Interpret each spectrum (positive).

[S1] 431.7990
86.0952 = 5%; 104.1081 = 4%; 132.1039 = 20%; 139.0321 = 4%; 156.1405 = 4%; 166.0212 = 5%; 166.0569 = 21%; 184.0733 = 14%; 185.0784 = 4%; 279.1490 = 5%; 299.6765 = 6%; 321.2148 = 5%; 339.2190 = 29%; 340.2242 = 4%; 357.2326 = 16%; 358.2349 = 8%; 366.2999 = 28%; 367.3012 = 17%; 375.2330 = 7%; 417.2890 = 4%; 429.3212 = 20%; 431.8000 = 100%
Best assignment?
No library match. No confident formula. Low-mass fragments fit 104.1081 C5H14NO+, 86.0952 C5H12N+. Observed at 8.6 min.

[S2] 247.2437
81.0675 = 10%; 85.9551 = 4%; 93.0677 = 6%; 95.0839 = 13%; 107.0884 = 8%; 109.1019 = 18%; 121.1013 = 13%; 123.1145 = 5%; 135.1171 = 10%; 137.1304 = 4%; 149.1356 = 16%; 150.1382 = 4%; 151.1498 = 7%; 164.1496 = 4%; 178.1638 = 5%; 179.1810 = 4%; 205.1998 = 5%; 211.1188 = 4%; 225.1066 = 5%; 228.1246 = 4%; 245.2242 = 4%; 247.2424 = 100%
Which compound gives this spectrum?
Ion formula C18H31+; adduct and structure open. Observed at 8.5 min.

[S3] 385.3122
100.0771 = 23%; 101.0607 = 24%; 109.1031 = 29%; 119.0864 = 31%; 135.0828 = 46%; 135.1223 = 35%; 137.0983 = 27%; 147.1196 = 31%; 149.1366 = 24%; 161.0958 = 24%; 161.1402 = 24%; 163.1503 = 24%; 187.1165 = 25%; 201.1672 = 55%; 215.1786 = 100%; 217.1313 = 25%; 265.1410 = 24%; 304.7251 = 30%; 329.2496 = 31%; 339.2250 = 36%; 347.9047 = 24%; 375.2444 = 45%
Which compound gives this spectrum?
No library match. No confident formula. Neutral losses: C4H8 to 329.2496. Low-mass fragments fit 163.1503 C12H19+, 161.1402 C6H17N4O+, 109.1031 C8H13+. Observed at 8.7 min.

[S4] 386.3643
107.0877 = 8% [C8H11+]; 109.0959 = 3%; 130.1225 = 14% [C7H16NO+]; 172.9905 = 5%; 185.0995 = 3%; 200.1562 = 4%; 201.1228 = 9%; 220.1421 = 3%; 259.1337 = 4%; 270.2829 = 5% [C17H36NO+ loss of C6H12O2]; 271.2837 = 4%; 282.2818 = 42% [C18H36NO+ loss of C5H12O2]; 283.2838 = 8%; 288.1573 = 4%; 300.2913 = 47% [C18H38NO2+ loss of C5H10O]; 306.2138 = 4%; 351.3098 = 4%; 354.7139 = 5%; 369.3302 = 7%; 370.3463 = 5%; 378.7145 = 4%; 386.3642 = 100% [C23H48NO3+ (precursor)]
What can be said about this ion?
Tentatively the lipid Cer 23:0;O2 (C23H47NO3, [M+H]+). A better scan would help confirm this. Observed at 8.4 min.

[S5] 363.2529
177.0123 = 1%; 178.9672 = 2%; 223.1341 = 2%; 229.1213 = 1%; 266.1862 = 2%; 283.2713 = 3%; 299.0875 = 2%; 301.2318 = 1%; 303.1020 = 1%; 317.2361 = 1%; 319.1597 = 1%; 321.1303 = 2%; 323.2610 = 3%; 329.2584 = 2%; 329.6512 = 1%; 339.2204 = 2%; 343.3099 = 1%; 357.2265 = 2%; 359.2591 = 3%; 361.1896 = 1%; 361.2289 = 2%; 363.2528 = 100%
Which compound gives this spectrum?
Ion formula probably C22H35O4+. A better scan would help confirm this. Observed at 8.6 min.

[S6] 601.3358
81.0689 = 2%; 98.9845 = 3%; 155.0122 = 9%; 184.0764 = 6%; 335.0764 = 6% [C9H20O11P+]; 341.3079 = 100% [C21H41O3+]; 342.3113 = 22%; 343.3109 = 2%; 421.2670 = 2%; 565.3176 = 4% [C27H50O10P+ loss of 2 H2O]; 566.3145 = 2%; 583.3251 = 22% [C27H52O11P+ loss of H2O]; 584.3324 = 5%; 598.3900 = 5%; 599.3900 = 3%; 601.3349 = 2% [C27H54O12P+ (precursor)]
What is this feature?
Likely the lipid LPI 18:0 (C27H53O12P, [M+H]+). Observed at 8.4 min.

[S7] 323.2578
95.0849 = 9%; 97.0641 = 7%; 97.1019 = 7% [C7H13+]; 107.0889 = 6%; 111.1139 = 8%; 121.1012 = 8%; 125.1355 = 6%; 135.1158 = 7%; 143.1054 = 10%; 153.1269 = 10%; 181.1593 = 8%; 184.0823 = 6%; 185.1535 = 6% [C11H21O2+ loss of C7H15NaO]; 199.1722 = 6% [C12H23O2+ loss of C6H13NaO]; 209.1926 = 6% [C14H25O+ loss of C4H11NaO2]; 213.1878 = 7% [C13H25O2+ loss of C5H11NaO]; 227.2007 = 7% [C14H27O2+ loss of C4H9NaO]; 247.2445 = 29% [C18H31+ loss of H5NaO3]; 265.2542 = 30%; 283.2648 = 96% [C18H35O2+ loss of HNaO]; 284.2684 = 19%; 323.2574 = 100% [C18H36NaO3+ (precursor)]
What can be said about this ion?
Ion formula probably C18H36NaO3+. Observed at 8.6 min.

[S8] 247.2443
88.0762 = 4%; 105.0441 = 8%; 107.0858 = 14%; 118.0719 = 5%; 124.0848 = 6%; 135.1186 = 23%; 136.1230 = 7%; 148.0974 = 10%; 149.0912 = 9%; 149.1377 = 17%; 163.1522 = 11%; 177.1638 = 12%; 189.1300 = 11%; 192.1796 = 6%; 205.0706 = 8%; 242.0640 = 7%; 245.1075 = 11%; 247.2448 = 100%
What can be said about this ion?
Ion formula C18H31+; adduct and structure open. A better scan would help confirm this. Observed at 8.6 min.

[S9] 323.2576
81.0700 = 8% [C6H9+]; 85.1011 = 6% [C6H13+]; 97.1021 = 5% [C7H13+]; 121.1011 = 8%; 125.0958 = 6%; 135.1184 = 10% [C10H15+ loss of C8H21NaO3]; 139.1124 = 6% [C9H15O+ loss of C9H21NaO2]; 151.1513 = 6%; 163.1498 = 12% [C12H19+ loss of C6H17NaO3]; 181.1600 = 8% [C12H21O+ loss of C6H15NaO2]; 195.1777 = 5% [C13H23O+ loss of C5H13NaO2]; 199.1698 = 7% [C12H23O2+ loss of C6H13NaO]; 213.1885 = 10% [C13H25O2+ loss of C5H11NaO]; 247.2434 = 17%; 248.2511 = 5%; 265.2555 = 39% [C18H33O+ loss of H3NaO2]; 266.2568 = 6%; 283.2645 = 88% [C18H35O2+ loss of HNaO]; 284.2711 = 13%; 291.1696 = 7%; 321.2471 = 5%; 323.2572 = 100% [C18H36NaO3+ (precursor)]
What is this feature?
Ion formula probably C18H36NaO3+. Observed at 8.6 min.

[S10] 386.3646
97.1008 = 3% [C7H13+]; 109.1012 = 5% [C8H13+]; 126.0246 = 15%; 126.8334 = 5%; 136.9328 = 6%; 145.1035 = 5% [C11H13+]; 147.1151 = 4%; 170.1936 = 4%; 228.9722 = 4%; 264.2710 = 9%; 270.2806 = 11% [C17H36NO+ loss of C6H12O2]; 271.2504 = 3%; 282.2792 = 28% [C18H36NO+ loss of C5H12O2]; 285.1743 = 4%; 300.2197 = 4%; 300.2914 = 56% [C18H38NO2+ loss of C5H10O]; 301.2942 = 12%; 340.6643 = 3%; 351.2789 = 4%; 352.3002 = 4%; 369.3226 = 5%; 386.3633 = 100% [C23H48NO3+ (precursor)]
What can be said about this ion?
Ion formula probably C23H48NO3+. Observed at 8.4 min.

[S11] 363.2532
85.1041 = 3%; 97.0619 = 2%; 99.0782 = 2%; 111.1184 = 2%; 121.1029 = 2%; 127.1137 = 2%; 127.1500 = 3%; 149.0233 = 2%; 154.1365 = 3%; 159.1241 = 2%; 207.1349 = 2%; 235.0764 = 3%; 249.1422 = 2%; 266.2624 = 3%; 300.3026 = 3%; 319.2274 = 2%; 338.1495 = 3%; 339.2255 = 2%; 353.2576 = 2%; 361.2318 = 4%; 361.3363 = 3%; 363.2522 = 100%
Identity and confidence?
Ion formula probably C22H35O4+. A better scan would help confirm this. Observed at 8.6 min.

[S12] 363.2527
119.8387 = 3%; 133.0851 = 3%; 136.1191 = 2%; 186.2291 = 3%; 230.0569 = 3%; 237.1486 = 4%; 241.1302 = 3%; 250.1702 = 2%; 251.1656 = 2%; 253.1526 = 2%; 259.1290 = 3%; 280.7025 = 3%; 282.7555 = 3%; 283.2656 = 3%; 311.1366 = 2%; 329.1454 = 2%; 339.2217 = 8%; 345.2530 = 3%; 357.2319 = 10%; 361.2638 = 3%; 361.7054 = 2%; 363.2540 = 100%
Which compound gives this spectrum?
Ion formula probably C22H35O4+. A better scan would help confirm this. Observed at 8.6 min.

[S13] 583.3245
135.0824 = 12% [C9H11O+]; 155.0120 = 77%; 166.0600 = 10%; 177.1063 = 14%; 187.1494 = 10% [C14H19+]; 245.2270 = 11% [C18H29+]; 267.2650 = 19%; 299.2608 = 10% [C18H35O3+]; 317.0628 = 12%; 341.3091 = 100% [C21H41O3+]; 342.1284 = 10%; 342.3103 = 27%; 354.3188 = 13%; 393.3440 = 11%; 436.3234 = 12%; 563.3552 = 13%; 565.3174 = 23% [C27H50O10P+ loss of H2O]; 580.3564 = 15%; 580.3903 = 15%; 581.3643 = 12%; 581.4486 = 13%; 583.3248 = 68% [C27H52O11P+ (precursor)]
What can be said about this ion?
Likely the lipid LPI 18:0 (C27H53O12P, [M+H-H2O]+). A better scan would help confirm this. Observed at 8.4 min.

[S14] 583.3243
81.0699 = 7% [C6H9+]; 109.0996 = 6%; 154.0803 = 5%; 155.0125 = 54%; 184.0724 = 10%; 243.0280 = 7%; 267.2747 = 7%; 317.0600 = 8%; 341.3073 = 100% [C21H41O3+]; 342.3077 = 18%; 379.2934 = 5%; 421.2744 = 25% [C21H42O6P+ loss of C6H10O5]; 422.2743 = 5%; 429.3234 = 18% [C24H45O6+ loss of C3H7O5P]; 524.3649 = 6%; 562.3580 = 7%; 563.3710 = 6%; 565.3085 = 22%; 566.3727 = 8%; 580.4871 = 7%; 581.3456 = 7%; 583.3226 = 50% [C27H52O11P+ (precursor)]
Identity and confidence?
Likely the lipid LPI 18:0 (C27H53O12P, [M+H-H2O]+). Observed at 8.3 min.

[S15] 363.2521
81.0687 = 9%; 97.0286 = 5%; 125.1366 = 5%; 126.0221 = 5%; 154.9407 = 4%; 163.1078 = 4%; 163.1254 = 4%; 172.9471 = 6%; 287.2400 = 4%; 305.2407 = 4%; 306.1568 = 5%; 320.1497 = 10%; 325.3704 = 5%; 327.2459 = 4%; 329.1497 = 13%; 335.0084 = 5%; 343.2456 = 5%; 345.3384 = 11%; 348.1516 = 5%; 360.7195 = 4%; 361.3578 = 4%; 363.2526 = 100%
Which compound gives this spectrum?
Ion formula probably C22H35O4+. A better scan would help confirm this. Observed at 8.4 min.

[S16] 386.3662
95.0816 = 6%; 106.0631 = 5%; 130.1303 = 5%; 138.1293 = 5% [C9H16N+]; 143.0883 = 6%; 147.1139 = 9%; 199.1441 = 5%; 223.0705 = 6%; 243.2147 = 6%; 261.2212 = 5%; 264.2700 = 8%; 273.2688 = 5%; 282.2796 = 32% [C18H36NO+ loss of C5H12O2]; 297.3343 = 5%; 300.2893 = 59% [C18H38NO2+ loss of C5H10O]; 301.2926 = 5%; 331.2576 = 6%; 343.2274 = 5%; 368.3532 = 10% [C23H46NO2+ loss of H2O]; 369.3113 = 11%; 370.3311 = 8% [C22H44NO3+ loss of CH4]; 386.3662 = 100% [C23H48NO3+ (precursor)]
Identity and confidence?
C23H48NO3+; most likely C23H47NO3 as [M+H]+. No structure assigned. A better scan would help confirm this. Observed at 8.4 min.

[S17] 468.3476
75.0449 = 6% [C3H7O2+]; 85.1019 = 3% [C6H13+]; 89.0606 = 3%; 98.9859 = 9% [H4O4P+]; 142.0284 = 3%; 155.0098 = 5% [C3H8O5P+]; 173.0205 = 3% [C3H10O6P+]; 215.1510 = 3%; 260.1195 = 2%; 273.1902 = 4%; 283.1716 = 3% [C12H28O5P+ loss of C11H23NO]; 294.3135 = 4%; 327.3211 = 5%; 328.3103 = 2%; 339.1890 = 3%; 425.3040 = 34% [C21H46O6P+ loss of C2H5N]; 426.3039 = 4% [C20H45NO6P+ loss of C3H6]; 447.3469 = 2%; 450.3347 = 17% [C23H49NO5P+ loss of H2O]; 452.3309 = 3%; 466.3264 = 8%; 468.3463 = 100% [C23H51NO6P+ (precursor)]
Which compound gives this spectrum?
Likely the lipid LPE O-18:0 (C23H50NO6P, [M+H]+). A better scan would help confirm this. Observed at 8.6 min.

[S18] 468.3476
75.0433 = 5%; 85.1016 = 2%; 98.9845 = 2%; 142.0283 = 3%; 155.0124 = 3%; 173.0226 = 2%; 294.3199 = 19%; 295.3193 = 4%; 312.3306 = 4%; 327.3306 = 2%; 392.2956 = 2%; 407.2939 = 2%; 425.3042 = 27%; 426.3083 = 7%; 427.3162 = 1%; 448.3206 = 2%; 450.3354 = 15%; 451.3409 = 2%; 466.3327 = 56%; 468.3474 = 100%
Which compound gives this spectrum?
Ion formula C23H51NO6P+; adduct and structure open. Observed at 8.6 min.

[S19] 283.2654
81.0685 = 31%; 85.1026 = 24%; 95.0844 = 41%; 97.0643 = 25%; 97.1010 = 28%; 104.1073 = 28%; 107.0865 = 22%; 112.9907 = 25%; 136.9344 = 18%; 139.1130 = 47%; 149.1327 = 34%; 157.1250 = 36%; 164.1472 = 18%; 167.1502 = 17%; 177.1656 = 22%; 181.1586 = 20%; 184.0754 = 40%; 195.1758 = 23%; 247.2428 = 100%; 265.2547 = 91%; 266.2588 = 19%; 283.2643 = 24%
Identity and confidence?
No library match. No confident formula. Neutral losses: H2O to 265.2547, 2 H2O to 247.2428. Low-mass fragments fit 157.1250 C9H17O2+, 97.1010 C7H13+, 85.1026 C6H13+. Observed at 8.5 min.

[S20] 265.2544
81.0709 = 5% [C6H9+ loss of C12H24O]; 83.0825 = 7%; 93.0694 = 5% [C7H9+ loss of C11H24O]; 95.0861 = 7% [C7H11+ loss of C11H22O]; 97.1010 = 15% [C7H13+ loss of C11H20O]; 109.1005 = 8% [C8H13+ loss of C10H20O]; 111.0790 = 7%; 111.1174 = 8% [C8H15+ loss of C10H18O]; 121.1020 = 7% [C9H13+ loss of C9H20O]; 125.0938 = 2%; 135.1142 = 8%; 141.1303 = 2%; 144.1453 = 3%; 153.1285 = 3% [C10H17O+ loss of C8H16]; 165.1605 = 2%; 191.1725 = 3%; 205.1953 = 4% [C15H25+ loss of C3H8O]; 218.1308 = 3%; 246.7452 = 3%; 247.2464 = 28% [C18H31+ loss of H2O]; 248.2467 = 6%; 265.2537 = 100% [C18H33O+ (precursor)]
What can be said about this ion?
C18H33O+; most likely C18H34O2 as [M+H-H2O]+. No structure assigned. Likely class: Fatty Acyls. Observed at 8.5 min.

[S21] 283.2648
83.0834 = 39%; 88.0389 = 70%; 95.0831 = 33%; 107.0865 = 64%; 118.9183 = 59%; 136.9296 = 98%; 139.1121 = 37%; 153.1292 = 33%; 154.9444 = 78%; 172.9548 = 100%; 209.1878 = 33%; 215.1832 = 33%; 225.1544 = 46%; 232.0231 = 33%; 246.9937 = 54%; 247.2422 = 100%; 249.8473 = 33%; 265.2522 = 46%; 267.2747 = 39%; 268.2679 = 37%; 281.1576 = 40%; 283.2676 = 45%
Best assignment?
Ion formula probably C18H35O2+. Some main peaks are unassigned, so the spectrum may be mixed. Observed at 8.4 min.

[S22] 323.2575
85.1009 = 4% [C6H13+]; 97.1011 = 4% [C7H13+]; 113.1335 = 5% [C8H17+]; 121.1001 = 4%; 135.1176 = 15% [C10H15+ loss of C8H21NaO3]; 139.1119 = 4%; 163.1497 = 5% [C12H19+ loss of C6H17NaO3]; 167.1433 = 4%; 171.1366 = 4%; 177.1673 = 6%; 181.1582 = 4%; 185.1534 = 5% [C11H21O2+ loss of C7H15NaO]; 195.1762 = 3% [C13H23O+ loss of C5H13NaO2]; 199.1700 = 6% [C12H23O2+ loss of C6H13NaO]; 209.1958 = 3%; 213.1863 = 4% [C13H25O2+ loss of C5H11NaO]; 227.2008 = 4% [C14H27O2+ loss of C4H9NaO]; 247.2428 = 12%; 265.2531 = 42%; 283.2648 = 82% [C18H35O2+ loss of HNaO]; 284.2662 = 11%; 323.2572 = 100% [C18H36NaO3+ (precursor)]
What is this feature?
Ion formula probably C18H36NaO3+. Observed at 8.5 min.

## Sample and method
Source: Mus musculus
Acquired on: maXis
Study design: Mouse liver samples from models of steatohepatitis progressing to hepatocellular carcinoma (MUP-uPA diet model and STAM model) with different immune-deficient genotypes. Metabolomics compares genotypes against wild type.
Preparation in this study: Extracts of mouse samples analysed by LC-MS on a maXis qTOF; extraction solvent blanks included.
Genotype: Rag1 knockout
Model: MUP-uPA
Study: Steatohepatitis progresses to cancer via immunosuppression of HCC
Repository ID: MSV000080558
